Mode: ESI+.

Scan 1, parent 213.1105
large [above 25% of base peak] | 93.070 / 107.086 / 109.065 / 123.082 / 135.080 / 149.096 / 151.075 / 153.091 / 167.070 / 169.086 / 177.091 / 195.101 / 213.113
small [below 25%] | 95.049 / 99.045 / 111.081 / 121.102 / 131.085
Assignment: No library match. Formula: undetermined. Precursor loses H2O to 195.101, C2H6O to 167.070, C2H4O2 to 153.091, CH2O2 + H2O to 149.096. Fragments with one fitting formula: 111.081 C7H11O+, 109.065 C7H9O+, 107.086 C8H11+, 95.049 C6H7O+. Eluted at 88 s.

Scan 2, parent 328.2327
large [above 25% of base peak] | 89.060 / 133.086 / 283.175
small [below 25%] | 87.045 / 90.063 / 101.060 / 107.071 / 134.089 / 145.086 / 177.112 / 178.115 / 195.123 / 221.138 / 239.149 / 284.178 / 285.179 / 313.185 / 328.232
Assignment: [M+NH4]+ of C14H30O7; best candidate, uncertain: CCOCCOCCOCCOCCOCCOCCO. Class: Organooxygen compounds. Eluted at 89 s.
Structure candidates for C14H30O7 [M+NH4]+, most likely first: CCOCCOCCOCCOCCOCCOCCO, p=62% | other, p=38%

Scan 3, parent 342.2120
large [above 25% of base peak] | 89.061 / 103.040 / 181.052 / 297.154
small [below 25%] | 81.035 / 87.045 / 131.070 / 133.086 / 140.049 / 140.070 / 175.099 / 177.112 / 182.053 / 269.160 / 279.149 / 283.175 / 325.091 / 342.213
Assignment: Ion formula probably C14H32NO8+. Eluted at 89 s.

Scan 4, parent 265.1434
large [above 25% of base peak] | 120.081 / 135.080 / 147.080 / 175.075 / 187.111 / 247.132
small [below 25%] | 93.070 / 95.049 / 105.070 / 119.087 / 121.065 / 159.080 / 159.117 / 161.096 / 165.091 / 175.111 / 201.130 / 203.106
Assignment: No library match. Formula: undetermined. Precursor loses C6H10O4 to 119.087. Fragments with one fitting formula: 159.117 C12H15+, 121.065 C8H9O+, 120.081 C8H10N+, 95.049 C6H7O+, 93.070 C7H9+. Eluted at 90 s.

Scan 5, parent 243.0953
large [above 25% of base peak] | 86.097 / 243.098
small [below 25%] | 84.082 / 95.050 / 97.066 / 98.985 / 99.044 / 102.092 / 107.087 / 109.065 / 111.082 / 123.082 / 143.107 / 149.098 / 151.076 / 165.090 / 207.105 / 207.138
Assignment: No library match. Formula: undetermined. Fragments with one fitting formula: 102.092 C5H12NO+, 99.044 C5H7O2+, 86.097 C5H12N+. Eluted at 91 s.

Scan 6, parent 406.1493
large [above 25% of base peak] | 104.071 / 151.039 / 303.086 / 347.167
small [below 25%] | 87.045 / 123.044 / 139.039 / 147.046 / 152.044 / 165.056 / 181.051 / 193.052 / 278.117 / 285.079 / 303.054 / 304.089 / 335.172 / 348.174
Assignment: Likely formula C20H23NO8 ([M+H]+, ion C20H24NO8+). Eluted at 92 s.
Structure candidates for C20H23NO8 [M+H]+, most likely first: O=C(O)CCCNCc1c(O)cc(O)c2c1OC(c1ccc(O)c(O)c1)C(O)C2 (in silico), p=14% | other, p=86%

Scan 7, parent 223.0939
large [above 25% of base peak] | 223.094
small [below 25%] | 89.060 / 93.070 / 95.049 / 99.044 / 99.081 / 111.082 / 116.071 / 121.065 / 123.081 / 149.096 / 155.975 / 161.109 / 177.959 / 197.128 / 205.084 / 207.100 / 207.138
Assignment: Ion formula probably C10H16NaO4+. This scan alone may not settle the call. Eluted at 93 s.

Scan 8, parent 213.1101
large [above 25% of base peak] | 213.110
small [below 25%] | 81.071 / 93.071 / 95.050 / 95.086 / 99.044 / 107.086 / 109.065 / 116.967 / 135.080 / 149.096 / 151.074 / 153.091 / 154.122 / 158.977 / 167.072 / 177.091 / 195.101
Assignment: Ion formula probably C9H18NaO4+. This spectrum alone may not be enough to confirm it. Eluted at 94 s.

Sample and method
Source given for the study: environmental samples
Acquired on: Q Exactive
Preparation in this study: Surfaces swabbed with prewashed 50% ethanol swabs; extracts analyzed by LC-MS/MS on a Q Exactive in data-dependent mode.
Extract: 50% ethanol swab
Material: surface swab
Setting: roommates apartment
Study: MS Human Habitat Group 4
